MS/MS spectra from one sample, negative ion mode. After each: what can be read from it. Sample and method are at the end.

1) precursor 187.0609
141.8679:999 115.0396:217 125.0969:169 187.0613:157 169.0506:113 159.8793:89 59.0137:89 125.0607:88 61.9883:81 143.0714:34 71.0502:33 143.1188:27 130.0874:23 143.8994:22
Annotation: Ion C8H11O5-, likely [M-H]- of C8H12O5; structure open. Some main peaks are unassigned, so the spectrum may be mixed. The spectrum may be mixed. Observed at 3.0 min. Collision energy 30.

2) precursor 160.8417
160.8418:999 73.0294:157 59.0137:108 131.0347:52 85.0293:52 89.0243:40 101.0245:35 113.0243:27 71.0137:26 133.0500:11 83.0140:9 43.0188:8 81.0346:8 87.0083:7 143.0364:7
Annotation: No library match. Formula: undetermined. Observed at 3.0 min. Collision energy 30.

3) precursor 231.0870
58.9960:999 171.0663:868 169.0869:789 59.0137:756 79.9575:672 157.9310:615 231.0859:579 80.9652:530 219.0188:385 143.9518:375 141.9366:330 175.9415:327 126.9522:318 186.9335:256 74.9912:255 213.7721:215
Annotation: Composition C10H15O6-; not identified further. Some main peaks are unassigned, so the spectrum may be mixed. Observed at 3.1 min. Collision energy 30.

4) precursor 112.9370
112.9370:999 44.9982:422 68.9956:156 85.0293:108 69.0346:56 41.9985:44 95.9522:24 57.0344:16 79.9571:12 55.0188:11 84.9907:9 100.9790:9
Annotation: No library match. Formula: undetermined. The spectrum may be mixed. Observed at 3.1 min. Collision energy 30.

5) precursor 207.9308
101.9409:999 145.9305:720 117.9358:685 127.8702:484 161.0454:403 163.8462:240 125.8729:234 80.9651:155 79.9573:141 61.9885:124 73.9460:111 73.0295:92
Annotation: Likely inorganic or metal-containing ion. Confidence 0.80. Observed at 3.1 min. Collision energy 30.

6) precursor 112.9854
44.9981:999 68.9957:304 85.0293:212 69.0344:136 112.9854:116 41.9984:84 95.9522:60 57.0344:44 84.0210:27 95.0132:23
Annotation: Ion C2F3O2-, likely [M-H]- of C2HF3O2; structure open. The spectrum may be mixed. Observed at 3.1 min. Collision energy 30.

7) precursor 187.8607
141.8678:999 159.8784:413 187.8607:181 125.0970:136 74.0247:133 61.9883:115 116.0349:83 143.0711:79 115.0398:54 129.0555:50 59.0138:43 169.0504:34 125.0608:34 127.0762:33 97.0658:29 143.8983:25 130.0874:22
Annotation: Likely inorganic or metal-containing ion. This scan alone may not settle the call. Confidence 0.78. Observed at 3.1 min. Collision energy 30.

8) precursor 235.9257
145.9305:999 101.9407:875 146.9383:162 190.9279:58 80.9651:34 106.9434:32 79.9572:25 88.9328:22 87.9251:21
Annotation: Likely inorganic or metal-containing ion. Confidence 0.80. Observed at 3.1 min. Collision energy 30.

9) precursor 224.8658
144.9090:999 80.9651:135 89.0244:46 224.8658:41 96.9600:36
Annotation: Likely inorganic or metal-containing ion. Confidence 0.80. Observed at 3.1 min. Collision energy 30.

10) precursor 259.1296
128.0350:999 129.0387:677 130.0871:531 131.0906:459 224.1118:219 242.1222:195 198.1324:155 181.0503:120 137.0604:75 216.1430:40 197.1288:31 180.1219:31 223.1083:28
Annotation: Ion C11H19N2O5-, likely [M-H]- of C11H20N2O5; structure open. Some main peaks are unassigned, so the spectrum may be mixed. Observed at 3.1 min. Collision energy 30.

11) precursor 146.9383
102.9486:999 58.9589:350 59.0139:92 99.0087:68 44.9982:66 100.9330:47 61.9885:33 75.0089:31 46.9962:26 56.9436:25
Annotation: Reads as iron adduct ion (FeC2H3O4-). Confidence 0.97. Observed at 3.1 min. Collision energy 30.

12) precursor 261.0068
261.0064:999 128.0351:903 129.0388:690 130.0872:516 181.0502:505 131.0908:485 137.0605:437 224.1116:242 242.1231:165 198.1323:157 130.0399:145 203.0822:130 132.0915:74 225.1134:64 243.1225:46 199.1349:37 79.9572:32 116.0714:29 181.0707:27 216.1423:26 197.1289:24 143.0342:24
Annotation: Composition C9H9O7S-; not identified further. Observed at 3.1 min. Collision energy 30.

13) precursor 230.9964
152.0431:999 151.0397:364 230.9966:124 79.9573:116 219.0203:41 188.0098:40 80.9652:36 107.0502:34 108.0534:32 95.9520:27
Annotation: Ion C8H7O6S-, likely [M-H]- of C8H8O6S; structure open. Some main peaks are unassigned, so the spectrum may be mixed. Observed at 3.1 min. Collision energy 30.

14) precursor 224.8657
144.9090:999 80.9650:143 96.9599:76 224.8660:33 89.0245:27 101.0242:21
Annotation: Likely inorganic or metal-containing ion. Confidence 0.80. Observed at 3.1 min. Collision energy 30.

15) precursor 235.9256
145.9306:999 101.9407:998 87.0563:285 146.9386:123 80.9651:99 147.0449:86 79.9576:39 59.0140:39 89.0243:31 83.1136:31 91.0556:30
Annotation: Likely inorganic or metal-containing ion. Confidence 0.80. Observed at 3.2 min. Collision energy 30.

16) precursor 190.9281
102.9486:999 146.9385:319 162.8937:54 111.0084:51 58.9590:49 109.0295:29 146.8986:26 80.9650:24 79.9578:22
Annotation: Likely inorganic or metal-containing ion. Confidence 0.80. Observed at 3.2 min. Collision energy 30.

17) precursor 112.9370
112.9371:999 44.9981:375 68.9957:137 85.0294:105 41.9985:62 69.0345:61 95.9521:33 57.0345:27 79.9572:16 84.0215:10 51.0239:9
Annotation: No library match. Formula: undetermined. The spectrum may be mixed. Observed at 3.2 min. Collision energy 30.

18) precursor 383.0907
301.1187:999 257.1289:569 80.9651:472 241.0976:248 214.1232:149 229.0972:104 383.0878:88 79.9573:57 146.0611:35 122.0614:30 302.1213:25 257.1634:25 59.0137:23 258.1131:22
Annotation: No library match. Formula candidates: C16H19N2O7S-, score 0.86. The first would be C16H20N2O7S as [M-H]-. Assuming C16H19N2O7S-: fragment formulas: 301.1187 C16H17N2O4-, 257.1289 C15H17N2O2-, 241.0976 C14H13N2O2-, 229.0972 C13H13N2O2-, 214.1232 C14H16NO-, 80.9651 HO3S-. Observed at 3.2 min. Collision energy 30.

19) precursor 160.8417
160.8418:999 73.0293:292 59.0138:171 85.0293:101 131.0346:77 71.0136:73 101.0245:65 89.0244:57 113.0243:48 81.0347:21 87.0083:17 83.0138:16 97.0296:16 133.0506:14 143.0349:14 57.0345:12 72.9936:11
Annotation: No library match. Formula: undetermined. The spectrum may be mixed. Observed at 3.2 min. Collision energy 30.

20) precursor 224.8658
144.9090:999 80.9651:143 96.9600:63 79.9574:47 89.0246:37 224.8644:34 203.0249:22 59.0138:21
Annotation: Likely inorganic or metal-containing ion. Confidence 0.80. Observed at 3.2 min. Collision energy 30.

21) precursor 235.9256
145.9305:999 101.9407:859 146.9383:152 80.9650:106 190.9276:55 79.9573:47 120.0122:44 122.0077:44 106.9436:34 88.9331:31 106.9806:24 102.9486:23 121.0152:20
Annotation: Likely inorganic or metal-containing ion. Confidence 0.80. Observed at 3.2 min. Collision energy 30.

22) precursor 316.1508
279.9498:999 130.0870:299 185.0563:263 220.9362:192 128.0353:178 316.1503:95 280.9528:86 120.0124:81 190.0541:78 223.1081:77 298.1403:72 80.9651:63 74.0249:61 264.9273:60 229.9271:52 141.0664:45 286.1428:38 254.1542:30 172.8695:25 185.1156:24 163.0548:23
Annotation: Composition C13H22N3O6-; not identified further. This scan alone may not settle the call. Some main peaks are unassigned, so the spectrum may be mixed. The spectrum may be mixed. Observed at 3.2 min. Collision energy 30.

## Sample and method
Source: Mus musculus
Mass spectrometer: Thermo Orbitrap Exploris 120
Strain: C57BL/6J
Treatment: saline control (gavage)
Time: 8 weeks
Dose: 0 mg/kg
Material: ileal contents
Extract: 80% methanol-water
Dataset: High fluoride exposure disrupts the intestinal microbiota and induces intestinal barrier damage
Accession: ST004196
